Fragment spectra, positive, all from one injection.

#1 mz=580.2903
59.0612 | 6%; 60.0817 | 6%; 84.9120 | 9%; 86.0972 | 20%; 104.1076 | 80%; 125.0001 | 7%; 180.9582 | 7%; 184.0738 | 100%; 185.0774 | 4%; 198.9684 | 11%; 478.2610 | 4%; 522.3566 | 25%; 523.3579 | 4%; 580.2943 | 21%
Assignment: Low-mass fragments fit 104.1076 C5H14NO+, 86.0972 C5H12N+, 60.0817 C3H10N+, 59.0612 C2H7N2+. tR 233 s.

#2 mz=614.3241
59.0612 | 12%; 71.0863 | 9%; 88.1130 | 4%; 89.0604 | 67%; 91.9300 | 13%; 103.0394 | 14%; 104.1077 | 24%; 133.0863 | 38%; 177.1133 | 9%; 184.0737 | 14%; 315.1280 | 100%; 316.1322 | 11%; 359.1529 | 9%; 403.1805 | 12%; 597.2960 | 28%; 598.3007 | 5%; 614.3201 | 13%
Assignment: Low-mass fragments fit 104.1077 C5H14NO+, 103.0394 C4H7O3+, 89.0604 C4H9O2+, 71.0863 C5H11+, 59.0612 C2H7N2+. Formula candidates: C29H48N3O11+ (93% of fragment height). tR 233 s.

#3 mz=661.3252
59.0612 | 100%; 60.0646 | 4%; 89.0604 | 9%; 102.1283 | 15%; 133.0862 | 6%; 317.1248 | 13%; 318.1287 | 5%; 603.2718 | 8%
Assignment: Low-mass fragments fit 102.1283 C6H16N+, 89.0604 C4H9O2+, 59.0612 C2H7N2+. tR 234 s.

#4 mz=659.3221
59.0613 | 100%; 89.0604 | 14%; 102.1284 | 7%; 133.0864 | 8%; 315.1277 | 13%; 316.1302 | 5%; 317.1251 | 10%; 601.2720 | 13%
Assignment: Low-mass fragments fit 102.1284 C6H16N+, 89.0604 C4H9O2+, 59.0613 C2H7N2+. tR 234 s.

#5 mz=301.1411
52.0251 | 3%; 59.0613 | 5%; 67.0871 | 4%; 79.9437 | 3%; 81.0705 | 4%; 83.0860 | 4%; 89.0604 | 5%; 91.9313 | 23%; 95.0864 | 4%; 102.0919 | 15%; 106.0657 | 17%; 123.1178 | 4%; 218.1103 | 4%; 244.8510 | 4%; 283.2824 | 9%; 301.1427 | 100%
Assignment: Ion formula probably C13H21N2O6+. This spectrum alone may not be enough to confirm it. tR 235 s.
Peak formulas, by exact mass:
- 59.0613 = C2H7N2+
- 81.0705 = C6H9+
- 83.0860 = C6H11+
- 89.0604 = C4H9O2+
- 95.0864 = C7H11+
- 102.0919 = C5H12NO+
- 106.0657 = C7H8N+
- 123.1178 = C9H15+
- 301.1427 = C13H21N2O6+ (precursor)

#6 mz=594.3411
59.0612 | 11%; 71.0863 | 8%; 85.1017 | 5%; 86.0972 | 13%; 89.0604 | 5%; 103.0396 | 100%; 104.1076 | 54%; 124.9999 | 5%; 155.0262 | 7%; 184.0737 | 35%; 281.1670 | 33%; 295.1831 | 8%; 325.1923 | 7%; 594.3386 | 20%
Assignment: Low-mass fragments fit 104.1076 C5H14NO+, 103.0396 C4H7O3+, 89.0604 C4H9O2+, 86.0972 C5H12N+, 85.1017 C6H13+, 71.0863 C5H11+, 59.0612 C2H7N2+. Formula candidates: C28H53NO10P+ (89% of fragment height). tR 235 s.

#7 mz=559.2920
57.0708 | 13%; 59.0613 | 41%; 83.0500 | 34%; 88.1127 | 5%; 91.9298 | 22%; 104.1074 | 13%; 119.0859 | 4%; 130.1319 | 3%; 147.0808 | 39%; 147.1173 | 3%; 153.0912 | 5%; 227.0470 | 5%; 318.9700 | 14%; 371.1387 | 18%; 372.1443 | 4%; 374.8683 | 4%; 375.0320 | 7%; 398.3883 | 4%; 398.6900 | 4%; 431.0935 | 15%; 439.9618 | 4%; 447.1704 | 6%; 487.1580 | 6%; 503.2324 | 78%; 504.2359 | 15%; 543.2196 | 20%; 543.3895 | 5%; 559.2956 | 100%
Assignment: Neutral losses: C4H8 to 503.2324. Low-mass fragments fit 119.0859 C9H11+, 104.1074 C5H14NO+, 88.1127 C5H14N+, 83.0500 C5H7O+, 59.0613 C2H7N2+, 57.0708 C4H9+. tR 235 s.

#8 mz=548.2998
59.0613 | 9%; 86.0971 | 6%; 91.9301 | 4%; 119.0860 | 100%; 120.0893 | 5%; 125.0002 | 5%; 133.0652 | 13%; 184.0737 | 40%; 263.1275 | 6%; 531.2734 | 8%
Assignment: Low-mass fragments fit 119.0860 C9H11+, 86.0971 C5H12N+, 59.0613 C2H7N2+. Formula candidates: C23H40F2N7O6+ (96% of fragment height); C28H42N3O8+ (89% of fragment height). tR 236 s.

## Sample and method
Organism or sample type: Homo sapiens
Instrument: Q-Exactive
Preparation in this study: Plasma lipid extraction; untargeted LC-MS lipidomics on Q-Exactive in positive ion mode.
Method: positive mode LC-MS, Q-Exactive
Clinical group: early-stage lung cancer
Material: plasma
Title: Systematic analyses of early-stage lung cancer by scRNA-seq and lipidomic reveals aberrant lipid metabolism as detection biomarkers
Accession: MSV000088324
